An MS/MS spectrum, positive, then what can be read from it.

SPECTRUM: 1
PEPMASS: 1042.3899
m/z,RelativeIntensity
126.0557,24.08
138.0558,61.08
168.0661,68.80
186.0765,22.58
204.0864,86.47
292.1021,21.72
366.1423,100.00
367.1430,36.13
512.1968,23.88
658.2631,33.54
Ion formula probably C39H68N3O29+. Retention time: 192 s.
Annotated peaks: 126.0557 C6H8NO2+; 138.0558 C7H8NO2+; 168.0661 C8H10NO3+; 186.0765 C8H12NO4+; 204.0864 C8H14NO5+; 292.1021 C11H18NO8+
Candidates for C39H67N3O29 [M+H]+, with the chance of each: CC(=O)NC1C(OC2C(O)C(OCCN)OC(CO)C2OC2OC(CO)C(O)C(O)C2O)OC(CO)C(OC2OC(CO)C(O)C(OC3(C(=O)O)CC(O)C(NC(C)=O)C(C(O)C(O)CO)O3)C2O)C1O, p=0.09; CC(=O)NC1C(OC2C(CO)OC(OC3C(CO)OC(OC(C(O)CO)C(O)C(O)CO)C(NC(C)=O)C3O)C(O)C2OC2(C(=O)O)CC(O)C(NC(C)=O)C(C(O)C(O)CO)O2)OC(CO)C(O)C1O, p=0.04; something else, p=0.87

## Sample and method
Organism or sample type: Homo sapiens
Instrument: maXis
Sample metadata: method: C18 reversed-phase, positive ESI, maXis qTOF; material: mouth rinse
Dataset: Cross Sectional CF Sputum Samples
Tags: cystic fibrosis, sputum
